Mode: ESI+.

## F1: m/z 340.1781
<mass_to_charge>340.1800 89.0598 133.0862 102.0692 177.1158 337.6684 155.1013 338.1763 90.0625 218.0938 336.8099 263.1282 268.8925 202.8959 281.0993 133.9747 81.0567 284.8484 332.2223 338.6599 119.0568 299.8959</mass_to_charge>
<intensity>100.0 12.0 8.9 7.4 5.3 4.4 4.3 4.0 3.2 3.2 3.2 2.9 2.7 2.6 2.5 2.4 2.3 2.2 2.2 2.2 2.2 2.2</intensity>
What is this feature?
Low-mass fragments fit 133.0862 C6H13O3+, 89.0598 C4H9O2+. Commonly read as 133.0862 (polyethylene glycol unit), 89.0598 (polyethylene glycol unit), though other structures fit. It comes off at 2.3 min.

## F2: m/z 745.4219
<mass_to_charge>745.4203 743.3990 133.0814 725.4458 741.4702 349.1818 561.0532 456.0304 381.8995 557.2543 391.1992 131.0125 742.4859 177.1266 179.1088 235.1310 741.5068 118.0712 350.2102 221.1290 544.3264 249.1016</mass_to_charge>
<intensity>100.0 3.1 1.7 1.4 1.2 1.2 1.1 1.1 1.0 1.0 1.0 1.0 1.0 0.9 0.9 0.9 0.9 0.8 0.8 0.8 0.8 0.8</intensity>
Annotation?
Ion formula probably C32H66NaO17+. This scan alone may not settle the call. It comes off at 2.4 min.

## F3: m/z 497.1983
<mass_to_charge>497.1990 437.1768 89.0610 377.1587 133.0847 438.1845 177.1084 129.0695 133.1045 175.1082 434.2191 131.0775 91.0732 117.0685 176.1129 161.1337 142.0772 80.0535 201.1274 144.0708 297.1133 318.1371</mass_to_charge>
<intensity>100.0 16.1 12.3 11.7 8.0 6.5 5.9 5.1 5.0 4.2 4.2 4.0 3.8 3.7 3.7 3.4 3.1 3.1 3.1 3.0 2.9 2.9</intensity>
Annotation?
Neutral losses: C2H4O2 to 437.1768. Low-mass fragments fit 129.0695 C10H9+. It comes off at 2.9 min.

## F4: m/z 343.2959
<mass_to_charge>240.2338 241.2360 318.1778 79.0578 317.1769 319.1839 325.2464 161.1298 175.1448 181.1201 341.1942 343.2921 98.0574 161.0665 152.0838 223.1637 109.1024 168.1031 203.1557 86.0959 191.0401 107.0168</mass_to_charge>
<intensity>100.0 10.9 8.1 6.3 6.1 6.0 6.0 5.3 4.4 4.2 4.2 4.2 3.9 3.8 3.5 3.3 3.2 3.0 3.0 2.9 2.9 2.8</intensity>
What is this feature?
The ion is C19H39N2O3+. This scan alone may not settle the call. It comes off at 3.4 min.

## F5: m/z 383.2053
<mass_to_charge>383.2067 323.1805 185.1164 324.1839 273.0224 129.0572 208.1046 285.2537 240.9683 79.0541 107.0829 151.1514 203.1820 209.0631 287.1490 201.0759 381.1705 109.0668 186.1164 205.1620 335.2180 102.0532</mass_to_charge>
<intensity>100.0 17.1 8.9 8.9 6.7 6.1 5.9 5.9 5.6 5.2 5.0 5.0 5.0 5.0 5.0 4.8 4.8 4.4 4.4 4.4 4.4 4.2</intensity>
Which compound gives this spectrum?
Ion formula probably C20H31O7+. The call may need more than this one scan. It comes off at 3.6 min.

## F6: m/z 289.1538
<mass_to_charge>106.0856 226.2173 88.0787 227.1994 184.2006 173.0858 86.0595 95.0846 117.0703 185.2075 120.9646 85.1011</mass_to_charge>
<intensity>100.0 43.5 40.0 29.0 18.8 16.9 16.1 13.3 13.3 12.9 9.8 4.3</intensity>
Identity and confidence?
Ion formula probably C12H27NaO4P+. Another ion of the same compound would help confirm this. Much of the strong signal is not assigned to this ion. It comes off at 3.7 min.

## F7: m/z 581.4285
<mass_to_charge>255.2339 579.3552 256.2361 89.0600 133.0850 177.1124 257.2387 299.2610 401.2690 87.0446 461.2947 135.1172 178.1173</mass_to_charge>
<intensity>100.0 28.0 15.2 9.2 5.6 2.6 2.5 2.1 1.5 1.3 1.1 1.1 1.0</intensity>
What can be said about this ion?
Ion formula probably C30H61O10+. This scan alone may not settle the call. It comes off at 5.0 min.

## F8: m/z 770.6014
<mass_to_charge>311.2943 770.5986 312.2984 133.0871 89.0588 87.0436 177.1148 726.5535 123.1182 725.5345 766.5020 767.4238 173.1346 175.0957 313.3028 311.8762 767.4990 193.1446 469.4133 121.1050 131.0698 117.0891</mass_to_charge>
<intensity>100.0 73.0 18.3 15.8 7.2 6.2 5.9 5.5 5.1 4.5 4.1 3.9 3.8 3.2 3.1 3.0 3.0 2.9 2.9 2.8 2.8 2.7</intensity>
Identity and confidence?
[M+NH4]+ of C40H80O12; a weak lead is CCCCCCCCCCCCCCCCCC(=O)OCCOCCOCCOCCOCCOCCOCCOCCOCCOCCOCC or something close to it. This scan alone may not settle the call. Confidence 0.51. It comes off at 6.2 min.
Peak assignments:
  770.5986 = precursor
  311.2943 = C20H39O2+
  89.0588 = C4H9O2+
  87.0436 = C4H7O2+
Structure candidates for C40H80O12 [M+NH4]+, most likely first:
  CCCCCCCCCCCCCCCCCC(=O)OCCOCCOCCOCCOCCOCCOCCOCCOCCOCCOCC, p=51%
  other, p=49%

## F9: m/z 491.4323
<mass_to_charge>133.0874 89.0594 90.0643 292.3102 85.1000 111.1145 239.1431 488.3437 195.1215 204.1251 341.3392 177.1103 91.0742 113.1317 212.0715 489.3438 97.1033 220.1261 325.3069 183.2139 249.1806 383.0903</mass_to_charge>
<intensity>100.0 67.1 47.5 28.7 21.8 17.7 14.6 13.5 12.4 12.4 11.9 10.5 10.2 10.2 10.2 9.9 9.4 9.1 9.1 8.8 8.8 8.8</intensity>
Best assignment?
Ion C28H59O6+, likely [M+H]+ of C28H58O6; structure open. Much of the strong signal is not assigned to this ion. It comes off at 7.0 min.

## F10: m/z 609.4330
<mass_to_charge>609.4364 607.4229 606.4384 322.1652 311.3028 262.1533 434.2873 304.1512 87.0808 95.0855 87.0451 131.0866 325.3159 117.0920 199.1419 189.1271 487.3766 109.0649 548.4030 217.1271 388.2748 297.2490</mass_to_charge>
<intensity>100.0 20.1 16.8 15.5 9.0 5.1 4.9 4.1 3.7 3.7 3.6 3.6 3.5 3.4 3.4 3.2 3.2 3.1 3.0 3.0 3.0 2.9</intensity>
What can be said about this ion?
Low-mass fragments fit 95.0855 C7H11+, 87.0808 C5H11O+. It comes off at 7.1 min.

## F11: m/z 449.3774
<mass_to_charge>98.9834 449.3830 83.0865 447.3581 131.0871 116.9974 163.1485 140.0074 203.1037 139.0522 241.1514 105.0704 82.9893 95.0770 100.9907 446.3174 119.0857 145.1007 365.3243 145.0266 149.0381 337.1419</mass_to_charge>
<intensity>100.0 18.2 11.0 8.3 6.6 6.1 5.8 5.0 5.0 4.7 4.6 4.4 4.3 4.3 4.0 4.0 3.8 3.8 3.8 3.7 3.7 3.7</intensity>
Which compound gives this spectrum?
Low-mass fragments fit 163.1485 C12H19+, 83.0865 C6H11+. It comes off at 8.4 min.

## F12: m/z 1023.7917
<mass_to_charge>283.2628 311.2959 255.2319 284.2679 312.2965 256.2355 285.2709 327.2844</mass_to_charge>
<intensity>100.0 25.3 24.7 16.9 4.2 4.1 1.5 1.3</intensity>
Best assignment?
Ion formula probably C56H111O15+. Confidence 0.66. It comes off at 8.9 min.
Peak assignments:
  311.2959 = C20H39O2+
  283.2628 = C18H35O2+
  255.2319 = C16H31O2+
Structure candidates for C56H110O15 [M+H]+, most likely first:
  CCCCCCCCCCCCCCCC(=O)OCCOCCOCCOCCOCCOCCOCCOCCOCCOCCOCCOCCOC(=O)CCCCCCCCCCCCCCC, p=48%
  other, p=52%

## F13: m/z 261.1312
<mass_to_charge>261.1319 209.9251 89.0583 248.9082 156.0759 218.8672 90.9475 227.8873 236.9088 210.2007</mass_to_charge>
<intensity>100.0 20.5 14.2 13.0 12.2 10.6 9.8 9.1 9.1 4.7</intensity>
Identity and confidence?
Ion formula probably C10H22NaO6+. It comes off at 12.6 min.

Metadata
Source: Homo sapiens
Mass spectrometer: maXis
Material: feces (swab extract)
Extract: 90% ethanol
Method: RP C18 LC-MS/MS positive, maXis qTOF
Title: AMG 500 antibiotics 09222016
